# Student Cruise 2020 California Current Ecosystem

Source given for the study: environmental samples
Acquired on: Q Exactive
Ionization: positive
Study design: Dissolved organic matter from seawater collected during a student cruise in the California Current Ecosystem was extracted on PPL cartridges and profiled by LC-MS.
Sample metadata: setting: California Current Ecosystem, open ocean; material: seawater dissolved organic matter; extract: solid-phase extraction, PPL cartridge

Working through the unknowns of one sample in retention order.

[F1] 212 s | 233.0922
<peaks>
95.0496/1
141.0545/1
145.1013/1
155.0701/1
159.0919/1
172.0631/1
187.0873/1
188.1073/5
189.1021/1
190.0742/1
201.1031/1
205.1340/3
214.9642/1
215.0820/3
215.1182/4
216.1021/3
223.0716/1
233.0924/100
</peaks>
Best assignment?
Likely formula C12H12N2O3 ([M+H]+, ion C12H13N2O3+).

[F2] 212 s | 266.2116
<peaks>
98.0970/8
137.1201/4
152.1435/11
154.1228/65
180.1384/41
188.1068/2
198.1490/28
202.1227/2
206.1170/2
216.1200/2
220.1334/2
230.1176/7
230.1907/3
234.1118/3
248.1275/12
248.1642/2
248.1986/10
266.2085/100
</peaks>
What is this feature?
Tentative formulas, best first: C16H28NO2+ (score 0.96, explains 59%). Top candidate: [M+H]+ of C16H27NO2. If C16H28NO2+: main product ions: 230.1907 C16H24N+, 198.1490 C11H20NO2+, 180.1384 C11H18NO+, 154.1228 C9H16NO+, 152.1435 C10H18N+, 98.0970 C6H12N+. Neutral losses: C5H8 to 198.1490.

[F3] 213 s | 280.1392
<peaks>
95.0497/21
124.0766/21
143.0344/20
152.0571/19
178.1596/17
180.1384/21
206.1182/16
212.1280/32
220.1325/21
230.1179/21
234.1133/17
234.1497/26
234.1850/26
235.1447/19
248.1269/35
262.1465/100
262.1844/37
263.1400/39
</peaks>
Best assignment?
Ion formula probably C11H22NO7+. This ion alone may not settle the call.

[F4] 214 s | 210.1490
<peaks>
96.0813/5 C6H10N+
105.0701/4 C8H9+
136.0754/5 C8H10NO+ loss of C4H10O
150.0913/13 C9H12NO+ loss of C3H8O
150.1277/5 C10H16N+ loss of C2H4O2
151.0756/11 C9H11O2+ loss of C3H9N
164.1070/12 C10H14NO+ loss of C2H6O
164.1437/7 C11H18N+ loss of CH2O2
165.0905/7
166.0507/5
168.1021/7 C9H14NO2+ loss of C3H6
178.0867/5
178.1217/5
192.1017/20
192.1376/11
192.1744/6
193.1322/7
210.1489/100 precursor
</peaks>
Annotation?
Ion formula C12H20NO2+; adduct and structure open.

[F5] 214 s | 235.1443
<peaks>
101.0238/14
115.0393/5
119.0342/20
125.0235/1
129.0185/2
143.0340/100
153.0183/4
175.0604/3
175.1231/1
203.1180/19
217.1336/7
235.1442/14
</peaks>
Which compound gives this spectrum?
Ion formula probably C13H19N2O2+. Much of the strong signal is not assigned to this ion.

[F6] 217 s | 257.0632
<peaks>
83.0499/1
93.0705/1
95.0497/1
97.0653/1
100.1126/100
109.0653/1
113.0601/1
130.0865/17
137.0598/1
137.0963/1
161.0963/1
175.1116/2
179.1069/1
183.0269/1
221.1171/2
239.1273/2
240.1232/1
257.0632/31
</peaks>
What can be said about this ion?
Ion formula C9H14NaO7+; adduct and structure open. This ion alone may not settle the call. Much of the strong signal is not assigned to this ion.

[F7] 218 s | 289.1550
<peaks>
84.0451/14 C4H6NO+
86.0971/49 C5H12N+
95.0497/1
97.0654/4
116.0710/22 C5H10NO2+
144.0657/39 C6H10NO3+
158.0814/10 C7H12NO3+
159.0655/6
176.0919/100
214.1095/3
227.1272/1
229.1336/11 C14H17N2O+ loss of C2H4O2
229.1551/2
242.1050/3
257.1286/81 C15H17N2O2+ loss of CH4O
271.1078/6
271.1439/2
289.1556/45 precursor
</peaks>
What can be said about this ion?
Ion formula probably C16H21N2O3+. This scan alone may not settle the call.

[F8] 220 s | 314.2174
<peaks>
80.0501/18
89.0603/72 C4H9O2+
93.0340/4 C6H5O+
97.0655/7 C6H9O+
98.0606/52
103.0758/100 C5H11O2+
125.0602/4 C7H9O2+
133.0862/47
147.1017/31 C7H15O3+
158.0810/6 C7H12NO3+
177.1125/12
233.1134/4
254.1699/4
261.1068/6
279.1163/11
297.1257/8
297.1830/38
297.2199/5
</peaks>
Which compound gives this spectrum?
Ion formula probably C13H32NO7+.

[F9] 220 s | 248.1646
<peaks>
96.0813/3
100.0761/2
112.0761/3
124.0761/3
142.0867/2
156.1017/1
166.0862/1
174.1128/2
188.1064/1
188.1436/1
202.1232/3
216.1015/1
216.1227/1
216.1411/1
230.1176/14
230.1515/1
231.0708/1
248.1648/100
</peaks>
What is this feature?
Ion formula C15H22NO2+; adduct and structure open.

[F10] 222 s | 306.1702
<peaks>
95.0499/2 C6H7O+
96.0813/8 C6H10N+
119.0859/2 C9H11+
192.1387/5 C12H18NO+
205.0858/2 C12H13O3+
224.1645/2 C13H22NO2+ loss of C4H2O2
228.1381/6 C15H18NO+ loss of C2H6O3
256.1337/8 C16H18NO2+ loss of CH6O2
260.1660/3 C16H22NO2+ loss of CH2O2
261.1243/2
274.1106/4
274.1443/15 C16H20NO3+ loss of CH4O
288.1282/3
288.1603/14 C17H22NO3+ loss of H2O
288.1959/3
289.1235/2
289.1541/2
306.1707/100 precursor
</peaks>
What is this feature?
Likely formula C17H23NO4 ([M+H]+, ion C17H24NO4+).

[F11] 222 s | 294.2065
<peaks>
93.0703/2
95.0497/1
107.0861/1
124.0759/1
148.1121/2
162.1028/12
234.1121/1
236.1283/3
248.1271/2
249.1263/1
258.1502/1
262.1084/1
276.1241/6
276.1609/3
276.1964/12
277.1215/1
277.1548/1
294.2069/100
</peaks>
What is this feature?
Ion formula probably C17H28NO3+.

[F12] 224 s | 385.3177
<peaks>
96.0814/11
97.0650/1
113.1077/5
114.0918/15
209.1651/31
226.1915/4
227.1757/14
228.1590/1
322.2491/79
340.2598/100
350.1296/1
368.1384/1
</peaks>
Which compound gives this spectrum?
Tentative formulas, best first: C20H41N4O3+ (score 0.69, explains 95%). Top candidate: [M+H]+ of C20H40N4O3. If C20H41N4O3+: assigned ions: 340.2598 C18H34N3O3+, 322.2491 C18H32N3O2+, 227.1757 C12H23N2O2+, 226.1915 C12H24N3O+, 209.1651 C12H21N2O+, 114.0918 C6H12NO+, 113.1077 C6H13N2+, 96.0814 C6H10N+. Neutral losses: C2H7N to 340.2598.

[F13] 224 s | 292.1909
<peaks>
110.0605/2 C6H8NO+
124.0758/2 C7H10NO+
125.0600/2 C7H9O2+
142.0323/4
142.0863/4 C7H12NO2+
143.0360/4
218.1183/1 C13H16NO2+ loss of C4H10O
228.1224/3
232.1338/2 C14H18NO2+ loss of C3H8O
246.1130/1
246.1855/1 C16H24NO+ loss of CH2O2
247.1452/1
260.1494/3
274.1044/2
274.1458/3
274.1809/4 C17H24NO2+ loss of H2O
275.1397/2
292.1913/100 precursor
</peaks>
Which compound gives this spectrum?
Likely formula C17H25NO3 ([M+H]+, ion C17H26NO3+).

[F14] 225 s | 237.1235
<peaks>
98.0605/5 C5H8NO+
114.0918/3
120.0811/100 C8H10N+
121.0652/4
124.0760/6 C7H10NO+
140.0709/4
164.1071/32 C10H14NO+ loss of C2H3NO2
166.1229/5 C10H16NO+ loss of C2HNO2
177.1025/29 C10H13N2O+ loss of C2H4O2
180.1020/48 C10H14NO2+ loss of C2H3NO
192.1021/25 C11H14NO2+ loss of CH3NO
205.0968/6
205.1337/4
209.1289/4
219.1148/7
219.1578/28
220.0969/4 C12H14NO3+ loss of NH3
237.1245/74 precursor
</peaks>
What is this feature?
Tentatively methyl (2S)-2-[(2-aminoacetyl)amino]-3-phenylpropanoate, COC(=O)C(Cc1ccccc1)NC(=O)CN or a related isomer (C12H16N2O3, [M+H]+).
Ranked candidates for C12H16N2O3 [M+H]+: methyl (2S)-2-[(2-aminoacetyl)amino]-3-phenylpropanoate, COC(=O)C(Cc1ccccc1)NC(=O)CN (51%); other (49%)

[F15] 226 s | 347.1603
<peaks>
213.1027/2
214.1099/3
241.0973/19 C14H13N2O2+
242.1049/6
255.1130/4 C15H15N2O2+ loss of C3H8O3
283.1081/6 C16H15N2O3+ loss of C2H8O2
287.1393/5 C16H19N2O3+ loss of C2H4O2
315.1341/100 C17H19N2O4+ loss of CH4O
329.1485/1
347.1607/32 precursor
</peaks>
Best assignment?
Tentatively COc1cc(-c2nc3c(n2O)C(=O)CC(C)(C)C3)cc(OC)c1OC or a related isomer (C18H22N2O5, [M+H]+).
